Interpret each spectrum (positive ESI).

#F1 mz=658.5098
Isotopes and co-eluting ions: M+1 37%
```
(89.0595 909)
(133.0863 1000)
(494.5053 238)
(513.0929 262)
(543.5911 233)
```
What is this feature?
Ion C33H72NO11+, likely [M+NH4]+ of C33H68O11; structure open. Eluted at 15.4 min. Energy setting: 30.
Candidates for C33H68O11 [M+NH4]+, with the chance of each: 0.26 C13-Alcohol-10-ethoxylate, CCCCCCCCCCCCCOCCOCCOCCOCCOCCOCCOCCOCCOCCOCCO; 0.74 other
Peak formulas, by exact mass: m/z 89.0595 C4H9O2+; m/z 133.0863 C6H13O3+

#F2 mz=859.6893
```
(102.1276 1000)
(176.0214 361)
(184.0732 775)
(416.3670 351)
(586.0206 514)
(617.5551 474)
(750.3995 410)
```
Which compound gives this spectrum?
Ion C48H96N2O8P+, likely [M+NH4]+ of C48H92NO8P; structure open. Eluted at 15.4 min. Energy setting: 30.
Peak formulas, by exact mass: m/z 102.1276 C6H16N+; m/z 184.0732 C5H15NO4P+

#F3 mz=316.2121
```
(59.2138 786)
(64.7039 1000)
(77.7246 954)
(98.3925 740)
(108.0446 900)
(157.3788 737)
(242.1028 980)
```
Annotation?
Ion formula probably C16H30NO5+. A better scan would help confirm this. Some main peaks are unassigned, so the spectrum may be mixed. The spectrum may be mixed. Eluted at 15.4 min. Energy setting: 30.

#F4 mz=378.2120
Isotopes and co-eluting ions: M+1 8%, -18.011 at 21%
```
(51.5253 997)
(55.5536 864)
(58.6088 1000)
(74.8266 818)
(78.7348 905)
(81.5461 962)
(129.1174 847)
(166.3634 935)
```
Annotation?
Ion formula probably C17H32NO8+. A better scan would help confirm this. Some main peaks are unassigned, so the spectrum may be mixed. Eluted at 15.4 min. Energy setting: 30.

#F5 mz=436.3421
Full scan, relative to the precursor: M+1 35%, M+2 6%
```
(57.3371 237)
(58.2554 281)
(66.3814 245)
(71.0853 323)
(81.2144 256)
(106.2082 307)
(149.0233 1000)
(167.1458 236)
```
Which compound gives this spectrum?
Ion formula C26H46NO4+; adduct and structure open. Some main peaks are unassigned, so the spectrum may be mixed. Eluted at 15.4 min. Energy setting: 30.

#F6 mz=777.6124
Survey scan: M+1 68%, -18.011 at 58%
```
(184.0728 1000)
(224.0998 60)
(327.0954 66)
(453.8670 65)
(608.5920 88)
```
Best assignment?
Tentatively the lipid PC 34:1 (C42H82NO8P, [M+NH4]+). A better scan would help confirm this. Eluted at 15.4 min. Energy setting: 30.
Peak formulas, by exact mass: m/z 184.0728 C5H15NO4P+; m/z 327.0954 C10H20N2O8P+

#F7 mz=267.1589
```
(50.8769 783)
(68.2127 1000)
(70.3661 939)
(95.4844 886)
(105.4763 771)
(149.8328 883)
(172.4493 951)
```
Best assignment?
Ion formula C15H23O4+; adduct and structure open. A better scan would help confirm this. Some main peaks are unassigned, so the spectrum may be mixed. The spectrum may be mixed. Eluted at 15.4 min. Energy setting: 30.

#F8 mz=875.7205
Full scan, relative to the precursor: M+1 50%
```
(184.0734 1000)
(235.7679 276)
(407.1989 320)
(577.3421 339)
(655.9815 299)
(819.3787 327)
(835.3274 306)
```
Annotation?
Tentatively the lipid PC 41:1 (C49H96NO8P, [M+NH4]+). Some main peaks are unassigned, so the spectrum may be mixed. Eluted at 15.4 min. Energy setting: 30.

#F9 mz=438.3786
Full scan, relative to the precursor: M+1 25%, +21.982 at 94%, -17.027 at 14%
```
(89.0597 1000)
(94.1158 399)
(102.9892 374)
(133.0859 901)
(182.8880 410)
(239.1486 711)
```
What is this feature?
Ion C23H52NO6+, likely [M+NH4]+ of C23H48O6; structure open. Eluted at 15.4 min. Energy setting: 30.
Candidates for C23H48O6 [M+NH4]+, with the chance of each: 0.15 2-[2-[2-[2-(2-tridecoxyethoxy)ethoxy]ethoxy]ethoxy]ethanol, CCCCCCCCCCCCCOCCOCCOCCOCCOCCO; 0.05 CCCCCCCCCCCC(C)OCCOCCOCCOCCOCCO (in silico); 0.80 other
Peak formulas, by exact mass: m/z 239.1486 C10H23O6+

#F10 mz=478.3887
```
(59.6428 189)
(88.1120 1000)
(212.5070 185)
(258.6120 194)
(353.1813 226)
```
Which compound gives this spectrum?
Ion formula C29H52NO4+; adduct and structure open. A better scan would help confirm this. The spectrum may be mixed. Eluted at 15.4 min. Energy setting: 30.
Peak formulas, by exact mass: m/z 88.1120 C5H14N+

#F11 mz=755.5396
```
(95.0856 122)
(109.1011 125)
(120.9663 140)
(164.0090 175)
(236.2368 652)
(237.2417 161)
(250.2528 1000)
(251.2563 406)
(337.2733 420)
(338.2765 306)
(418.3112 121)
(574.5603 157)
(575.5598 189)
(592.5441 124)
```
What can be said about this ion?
Low-mass fragments fit 109.1011 C8H13+, 95.0856 C7H11+. The spectrum may be mixed. Eluted at 15.4 min. Energy setting: 30.

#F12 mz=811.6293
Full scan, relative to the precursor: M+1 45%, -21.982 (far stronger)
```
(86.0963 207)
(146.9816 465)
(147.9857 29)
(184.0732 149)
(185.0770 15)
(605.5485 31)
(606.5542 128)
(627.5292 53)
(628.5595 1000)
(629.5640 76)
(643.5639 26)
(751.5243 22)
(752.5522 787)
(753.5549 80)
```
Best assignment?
Ion formula probably C44H89N2NaO7P+. Eluted at 15.4 min. Energy setting: 30.

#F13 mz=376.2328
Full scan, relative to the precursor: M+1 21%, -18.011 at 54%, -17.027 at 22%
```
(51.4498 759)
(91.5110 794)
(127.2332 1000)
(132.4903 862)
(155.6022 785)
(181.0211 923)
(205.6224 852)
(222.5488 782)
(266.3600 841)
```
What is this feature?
Ion formula probably C18H34NO7+. A better scan would help confirm this. Some main peaks are unassigned, so the spectrum may be mixed. Eluted at 15.4 min. Energy setting: 30.

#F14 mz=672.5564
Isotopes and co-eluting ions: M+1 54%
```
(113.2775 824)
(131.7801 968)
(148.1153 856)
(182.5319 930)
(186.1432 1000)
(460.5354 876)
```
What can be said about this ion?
Ion formula C42H74NO5+; adduct and structure open. A better scan would help confirm this. Some main peaks are unassigned, so the spectrum may be mixed. Eluted at 15.4 min. Energy setting: 30.

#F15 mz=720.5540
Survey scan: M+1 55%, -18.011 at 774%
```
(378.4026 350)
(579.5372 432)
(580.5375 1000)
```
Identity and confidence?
Ion formula probably C39H79NO8P+. A better scan would help confirm this. Eluted at 15.4 min. Energy setting: 30.

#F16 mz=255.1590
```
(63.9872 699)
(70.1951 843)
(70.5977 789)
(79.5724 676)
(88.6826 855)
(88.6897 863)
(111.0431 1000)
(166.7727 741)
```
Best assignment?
Ion formula probably C14H23O4+. A better scan would help confirm this. Some main peaks are unassigned, so the spectrum may be mixed. The spectrum may be mixed. Eluted at 15.4 min. Energy setting: 30.

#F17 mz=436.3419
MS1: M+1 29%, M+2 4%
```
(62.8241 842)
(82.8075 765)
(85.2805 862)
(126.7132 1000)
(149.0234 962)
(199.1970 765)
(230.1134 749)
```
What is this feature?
Ion formula C26H46NO4+; adduct and structure open. A better scan would help confirm this. Some main peaks are unassigned, so the spectrum may be mixed. Eluted at 15.4 min. Energy setting: 30.

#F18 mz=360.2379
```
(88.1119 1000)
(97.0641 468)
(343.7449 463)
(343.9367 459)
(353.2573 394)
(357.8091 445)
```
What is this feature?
Ion formula C18H34NO6+; adduct and structure open. A better scan would help confirm this. Some main peaks are unassigned, so the spectrum may be mixed. The spectrum may be mixed. Eluted at 15.4 min. Energy setting: 30.

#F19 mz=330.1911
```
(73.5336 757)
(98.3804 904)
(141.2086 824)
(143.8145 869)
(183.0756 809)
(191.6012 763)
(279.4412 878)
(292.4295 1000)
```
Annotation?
Ion formula probably C16H28NO6+. A better scan would help confirm this. Some main peaks are unassigned, so the spectrum may be mixed. The spectrum may be mixed. Eluted at 15.4 min. Energy setting: 30.

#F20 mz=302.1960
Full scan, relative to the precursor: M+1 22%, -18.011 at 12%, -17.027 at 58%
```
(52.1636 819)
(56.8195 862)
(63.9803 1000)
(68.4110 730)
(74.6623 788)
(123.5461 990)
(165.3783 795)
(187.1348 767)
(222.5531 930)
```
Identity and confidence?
Ion formula probably C15H28NO5+. A better scan would help confirm this. Some main peaks are unassigned, so the spectrum may be mixed. Eluted at 15.4 min. Energy setting: 30.

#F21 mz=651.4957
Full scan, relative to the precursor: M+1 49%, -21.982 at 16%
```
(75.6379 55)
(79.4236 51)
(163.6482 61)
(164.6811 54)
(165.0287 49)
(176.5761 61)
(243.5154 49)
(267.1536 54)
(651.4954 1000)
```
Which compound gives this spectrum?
Ion formula C40H68NaO5+; adduct and structure open. Another ion of the same compound would help confirm this. Eluted at 15.4 min. Energy setting: 30.

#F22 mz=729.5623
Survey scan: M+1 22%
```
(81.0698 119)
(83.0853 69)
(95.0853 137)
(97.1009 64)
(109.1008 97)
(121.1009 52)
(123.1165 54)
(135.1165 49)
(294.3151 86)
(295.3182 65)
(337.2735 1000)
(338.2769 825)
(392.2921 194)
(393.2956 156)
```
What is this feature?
Probably PE O-36:3, C41H78NO7P, as [M+H]+. What was isolated is the M+1 isotope of that ion. Eluted at 15.4 min. Energy setting: 30.

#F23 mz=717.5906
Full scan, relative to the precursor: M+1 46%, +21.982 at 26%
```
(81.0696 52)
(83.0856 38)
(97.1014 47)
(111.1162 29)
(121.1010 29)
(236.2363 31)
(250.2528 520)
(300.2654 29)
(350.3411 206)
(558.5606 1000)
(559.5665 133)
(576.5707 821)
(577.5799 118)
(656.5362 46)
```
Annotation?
Probably PE-Cer 38:1;O2, C40H81N2O6P, as [M+H]+. Eluted at 15.4 min. Energy setting: 30.
Peak formulas, by exact mass: m/z 81.0696 C6H9+; m/z 97.1014 C7H13+; m/z 250.2528 C17H32N+; m/z 350.3411 C23H44NO+; m/z 558.5606 C38H72NO+; m/z 576.5707 C38H74NO2+; m/z 656.5362 C38H75NO5P+ loss of C2H7NO

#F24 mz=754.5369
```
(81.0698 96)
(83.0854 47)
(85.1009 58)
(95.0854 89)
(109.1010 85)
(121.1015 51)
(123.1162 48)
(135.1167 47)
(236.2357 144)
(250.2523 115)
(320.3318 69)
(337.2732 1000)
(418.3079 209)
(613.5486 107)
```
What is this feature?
Tentatively the lipid PE 35:1 (C40H78NO8P, [M+Na]+). Another ion of the same compound would help confirm this. The spectrum may be mixed. Eluted at 15.4 min. Energy setting: 30.
Peak formulas, by exact mass: m/z 81.0698 C6H9+; m/z 83.0854 C6H11+; m/z 85.1009 C6H13+; m/z 95.0854 C7H11+; m/z 109.1010 C8H13+; m/z 121.1015 C9H13+; m/z 123.1162 C9H15+; m/z 135.1167 C10H15+; m/z 250.2523 C17H32N+; m/z 337.2732 C21H37O3+; m/z 418.3079 C22H45NO4P+

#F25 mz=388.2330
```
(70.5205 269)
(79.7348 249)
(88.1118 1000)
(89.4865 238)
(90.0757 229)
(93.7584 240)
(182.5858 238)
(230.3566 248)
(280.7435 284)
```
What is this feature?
Ion formula probably C19H34NO7+. Another ion of the same compound would help confirm this. Some main peaks are unassigned, so the spectrum may be mixed. The spectrum may be mixed. Eluted at 15.4 min. Energy setting: 30.

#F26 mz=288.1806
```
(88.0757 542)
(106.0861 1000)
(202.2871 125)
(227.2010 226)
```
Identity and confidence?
Ion formula C14H26NO5+; adduct and structure open. A better scan would help confirm this. The spectrum may be mixed. Eluted at 15.4 min. Energy setting: 30.
Peak formulas, by exact mass: m/z 88.0757 C4H10NO+; m/z 106.0861 C4H12NO2+

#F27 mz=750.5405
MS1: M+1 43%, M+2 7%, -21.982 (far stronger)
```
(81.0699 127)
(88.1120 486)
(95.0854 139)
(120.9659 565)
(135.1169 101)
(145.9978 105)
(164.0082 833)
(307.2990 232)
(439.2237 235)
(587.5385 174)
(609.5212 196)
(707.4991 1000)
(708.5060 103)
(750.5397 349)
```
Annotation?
Ion C41H78NNaO7P+, likely [M+Na]+ of C41H78NO7P; structure open. Class: Glycerophospholipids. Eluted at 15.5 min. Energy setting: 30.
Peak formulas, by exact mass: m/z 81.0699 C6H9+; m/z 88.1120 C5H14N+; m/z 95.0854 C7H11+; m/z 135.1169 C10H15+; m/z 145.9978 C2H6NNaO3P+; m/z 164.0082 C2H8NNaO4P+; m/z 307.2990 C21H39O+; m/z 587.5385 C39H71O3+; m/z 707.4991 C39H73NaO7P+ loss of C2H5N; m/z 750.5397 precursor

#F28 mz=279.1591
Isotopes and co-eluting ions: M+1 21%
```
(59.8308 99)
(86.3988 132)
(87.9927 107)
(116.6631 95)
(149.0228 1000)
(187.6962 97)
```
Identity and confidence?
Ion formula C16H23O4+; adduct and structure open. Class: Benzene and substituted derivatives. A better scan would help confirm this. Eluted at 15.5 min. Energy setting: 30.
Candidates for C16H22O4 [M+H]+, with the chance of each: 0.23 Dibutyl phthalate, CCCCOC(=O)c1ccccc1C(=O)OCCCC; 0.04 Diisobutyl phthalate, CC(C)COC(=O)c1ccccc1C(=O)OCC(C)C; 0.03 Octyl hydrogen phthalate, CCCCCCCCOC(=O)c1ccccc1C(=O)O; 0.70 other
Peak formulas, by exact mass: m/z 149.0228 C8H5O3+

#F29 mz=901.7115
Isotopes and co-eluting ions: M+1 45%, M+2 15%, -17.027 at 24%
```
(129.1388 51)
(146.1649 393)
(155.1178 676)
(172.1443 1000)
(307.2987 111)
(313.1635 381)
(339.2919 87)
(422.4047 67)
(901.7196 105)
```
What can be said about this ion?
Low-mass fragments fit 172.1443 C8H18N3O+, 155.1178 C8H15N2O+, 146.1649 C7H20N3+, 129.1388 C7H17N2+. Eluted at 15.5 min. Energy setting: 30.

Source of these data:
Species: Caenorhabditis elegans
MS platform: Thermo Orbitrap ID-X Tribrid
Study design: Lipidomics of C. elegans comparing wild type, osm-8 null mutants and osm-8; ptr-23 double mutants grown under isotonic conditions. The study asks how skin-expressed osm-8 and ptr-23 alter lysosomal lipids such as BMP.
Time: day 1 adult
Method: positive mode lipidomics, C18
Genotype: wild type
Medium: NGM plates with OP50, 51 mM NaCl
Material: whole worms (day 1 adults)
Project: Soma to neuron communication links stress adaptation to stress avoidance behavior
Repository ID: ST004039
